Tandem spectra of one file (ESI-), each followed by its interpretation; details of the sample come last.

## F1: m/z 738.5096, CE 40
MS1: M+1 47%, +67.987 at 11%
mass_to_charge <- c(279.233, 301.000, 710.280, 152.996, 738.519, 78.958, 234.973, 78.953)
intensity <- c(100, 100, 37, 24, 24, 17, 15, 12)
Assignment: Ion formula probably C41H73NO8P-. This scan alone may not settle the call. tR 9.7 min.

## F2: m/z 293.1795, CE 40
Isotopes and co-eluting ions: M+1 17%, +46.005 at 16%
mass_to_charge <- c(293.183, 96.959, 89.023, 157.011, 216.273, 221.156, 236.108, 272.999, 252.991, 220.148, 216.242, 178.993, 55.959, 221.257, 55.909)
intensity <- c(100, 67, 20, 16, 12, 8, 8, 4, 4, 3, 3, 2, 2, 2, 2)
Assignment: Ranked ion formulas (unconfirmed): C14H29O4S- (53% of fragment height). If right, neutral C14H30O4S, [M-H]-. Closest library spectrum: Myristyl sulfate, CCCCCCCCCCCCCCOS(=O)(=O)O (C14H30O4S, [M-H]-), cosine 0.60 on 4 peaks; too weak to name it. tR 9.7 min.

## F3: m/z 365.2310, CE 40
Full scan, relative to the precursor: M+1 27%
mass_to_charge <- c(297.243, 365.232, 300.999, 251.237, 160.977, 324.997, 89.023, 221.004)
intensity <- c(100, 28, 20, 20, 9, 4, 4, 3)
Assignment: Ion formula probably C19H34NaO5-. This ion alone may not settle the call. tR 9.7 min.

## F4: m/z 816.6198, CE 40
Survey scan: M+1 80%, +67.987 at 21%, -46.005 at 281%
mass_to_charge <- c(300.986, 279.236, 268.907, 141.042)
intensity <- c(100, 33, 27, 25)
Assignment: Ion formula probably C45H86NO11-. This ion alone may not settle the call. tR 9.7 min.

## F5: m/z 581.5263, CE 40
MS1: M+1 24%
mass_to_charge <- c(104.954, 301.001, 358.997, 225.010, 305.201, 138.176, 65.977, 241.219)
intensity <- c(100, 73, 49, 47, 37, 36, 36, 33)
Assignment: Likely inorganic or metal-containing ion. This scan alone may not settle the call. tR 9.7 min.

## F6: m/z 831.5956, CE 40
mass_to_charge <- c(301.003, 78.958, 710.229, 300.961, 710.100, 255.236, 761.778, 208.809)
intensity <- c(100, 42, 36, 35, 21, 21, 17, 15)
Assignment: Ion formula probably C45H85NO10P-. The selected precursor is its M+1 isotope peak. The spectrum may be mixed. tR 9.8 min.

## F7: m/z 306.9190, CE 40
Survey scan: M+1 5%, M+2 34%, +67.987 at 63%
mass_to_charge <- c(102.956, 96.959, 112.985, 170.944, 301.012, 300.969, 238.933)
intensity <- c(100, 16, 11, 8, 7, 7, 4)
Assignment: Likely inorganic or metal-containing ion. tR 9.7 min.

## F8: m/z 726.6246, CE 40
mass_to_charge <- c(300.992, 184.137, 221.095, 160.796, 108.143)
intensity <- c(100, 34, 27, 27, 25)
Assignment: Ion formula probably C43H84NO7-. This ion alone may not settle the call. Much of the strong signal is not assigned to this ion. The spectrum may be mixed. tR 9.8 min.

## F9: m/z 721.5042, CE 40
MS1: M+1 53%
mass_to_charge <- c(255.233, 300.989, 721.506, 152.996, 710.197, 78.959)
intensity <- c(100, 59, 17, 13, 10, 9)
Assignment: Ion formula probably C38H74O10P-. tR 9.7 min.

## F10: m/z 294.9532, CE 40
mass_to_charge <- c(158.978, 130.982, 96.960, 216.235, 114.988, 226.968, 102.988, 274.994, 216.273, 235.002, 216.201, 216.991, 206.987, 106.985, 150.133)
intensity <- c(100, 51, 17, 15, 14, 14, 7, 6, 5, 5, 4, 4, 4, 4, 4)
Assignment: Likely inorganic or metal-containing ion. The spectrum may be mixed. tR 9.8 min.

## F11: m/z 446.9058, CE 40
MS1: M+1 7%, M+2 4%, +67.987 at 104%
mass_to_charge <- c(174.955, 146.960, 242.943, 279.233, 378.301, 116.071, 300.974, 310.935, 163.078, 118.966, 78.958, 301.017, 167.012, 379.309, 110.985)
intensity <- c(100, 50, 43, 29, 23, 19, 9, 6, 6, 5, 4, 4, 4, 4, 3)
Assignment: Likely inorganic or metal-containing ion. tR 9.7 min.

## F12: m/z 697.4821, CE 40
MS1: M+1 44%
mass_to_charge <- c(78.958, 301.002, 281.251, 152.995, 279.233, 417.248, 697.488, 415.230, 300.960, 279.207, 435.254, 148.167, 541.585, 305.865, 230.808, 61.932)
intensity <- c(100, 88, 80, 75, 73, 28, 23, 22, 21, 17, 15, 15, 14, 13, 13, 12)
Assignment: C39H70O8P-; most likely C39H71O8P as [M-H]-. No structure assigned. tR 9.7 min.

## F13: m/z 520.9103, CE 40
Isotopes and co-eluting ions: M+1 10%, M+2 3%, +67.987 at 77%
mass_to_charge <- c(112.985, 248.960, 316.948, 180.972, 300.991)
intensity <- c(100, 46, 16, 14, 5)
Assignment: Likely inorganic or metal-containing ion. tR 9.7 min.

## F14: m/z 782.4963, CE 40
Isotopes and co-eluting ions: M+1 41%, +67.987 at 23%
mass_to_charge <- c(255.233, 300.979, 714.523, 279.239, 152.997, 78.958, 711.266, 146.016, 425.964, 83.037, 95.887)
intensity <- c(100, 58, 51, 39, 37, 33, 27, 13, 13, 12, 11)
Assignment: Ion formula probably C40H74NNaO10P-. This ion alone may not settle the call. tR 9.7 min.

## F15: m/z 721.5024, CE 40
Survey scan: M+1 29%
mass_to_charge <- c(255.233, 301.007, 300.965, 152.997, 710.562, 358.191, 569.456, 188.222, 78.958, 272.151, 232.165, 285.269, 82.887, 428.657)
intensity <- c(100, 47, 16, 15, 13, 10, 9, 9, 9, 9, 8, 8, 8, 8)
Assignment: Ion formula C38H74O10P-; adduct and structure open. This scan alone may not settle the call. tR 9.8 min.

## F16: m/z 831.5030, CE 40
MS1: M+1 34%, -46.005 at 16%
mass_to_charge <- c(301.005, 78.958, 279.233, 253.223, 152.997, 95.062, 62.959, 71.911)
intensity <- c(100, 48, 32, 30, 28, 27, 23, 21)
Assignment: Ion formula probably C43H76O13P-. tR 9.7 min.

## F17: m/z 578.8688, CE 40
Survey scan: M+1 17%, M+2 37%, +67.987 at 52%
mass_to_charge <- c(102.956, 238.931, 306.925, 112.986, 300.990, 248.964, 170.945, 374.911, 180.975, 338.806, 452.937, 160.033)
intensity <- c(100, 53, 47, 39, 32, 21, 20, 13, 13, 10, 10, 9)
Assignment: Likely inorganic or metal-containing ion. tR 9.8 min.

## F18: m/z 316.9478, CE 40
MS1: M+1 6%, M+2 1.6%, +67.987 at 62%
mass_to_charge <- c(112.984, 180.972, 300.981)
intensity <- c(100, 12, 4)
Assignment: Likely salt cluster ion: C5HO6F6Na2-. tR 9.8 min.

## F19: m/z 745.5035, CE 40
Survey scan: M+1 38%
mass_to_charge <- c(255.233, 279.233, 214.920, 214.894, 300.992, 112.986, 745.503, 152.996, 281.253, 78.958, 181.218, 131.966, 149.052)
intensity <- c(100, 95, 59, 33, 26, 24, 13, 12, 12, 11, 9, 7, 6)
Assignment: Ion formula C40H74O10P-; adduct and structure open. tR 9.7 min.

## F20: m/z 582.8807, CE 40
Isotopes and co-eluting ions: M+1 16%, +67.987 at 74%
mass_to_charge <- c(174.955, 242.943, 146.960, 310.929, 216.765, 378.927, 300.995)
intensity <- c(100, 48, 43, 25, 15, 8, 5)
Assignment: Likely inorganic or metal-containing ion. tR 9.8 min.

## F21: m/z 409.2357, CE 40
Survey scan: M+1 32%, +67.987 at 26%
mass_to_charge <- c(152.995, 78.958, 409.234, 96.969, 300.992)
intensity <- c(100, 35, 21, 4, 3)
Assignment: Likely the lipid LPA 16:0 (C19H39O7P, [M-H]-). tR 9.7 min.

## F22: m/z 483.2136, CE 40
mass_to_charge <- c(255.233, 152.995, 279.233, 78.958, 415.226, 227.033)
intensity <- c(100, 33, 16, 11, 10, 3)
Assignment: Ion formula probably C22H37NaO8P-. This ion alone may not settle the call. The spectrum may be mixed. tR 9.8 min.

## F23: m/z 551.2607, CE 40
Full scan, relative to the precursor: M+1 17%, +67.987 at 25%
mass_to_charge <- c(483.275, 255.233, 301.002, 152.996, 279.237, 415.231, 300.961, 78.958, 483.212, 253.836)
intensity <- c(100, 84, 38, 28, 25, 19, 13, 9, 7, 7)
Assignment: Ion formula probably C23H45NaO11P-. This ion alone may not settle the call. tR 9.7 min.

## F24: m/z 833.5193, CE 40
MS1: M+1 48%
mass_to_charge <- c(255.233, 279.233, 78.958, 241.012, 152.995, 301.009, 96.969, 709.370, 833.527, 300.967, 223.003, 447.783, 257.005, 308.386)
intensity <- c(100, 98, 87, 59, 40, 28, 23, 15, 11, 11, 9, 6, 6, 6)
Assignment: Ion formula C43H78O13P-; adduct and structure open. tR 9.8 min.

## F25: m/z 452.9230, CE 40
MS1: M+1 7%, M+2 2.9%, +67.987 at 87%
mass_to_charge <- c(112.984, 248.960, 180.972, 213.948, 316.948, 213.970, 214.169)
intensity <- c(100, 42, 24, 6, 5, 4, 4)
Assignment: Likely inorganic or metal-containing ion. tR 9.8 min.

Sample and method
Organism or sample type: Triticum aestivum
Mass spectrometer: Thermo Q Exactive HF-X Orbitrap
Preparation in this study: Grains (100 mg) ground in liquid nitrogen, extracted with 80% methanol, diluted to 53% methanol. Hypersil Gold C18 column, 12-min gradient, Q Exactive HF-X, positive and negative polarity.
Sample: material: grain; strain: Zhoumai 22; method: negative polarity, C18; extract: 80% methanol; chromatography: Reversed phase; Thermo Hypersil GOLD C18 (100 x 2.1mm, 1.9um)
Dataset: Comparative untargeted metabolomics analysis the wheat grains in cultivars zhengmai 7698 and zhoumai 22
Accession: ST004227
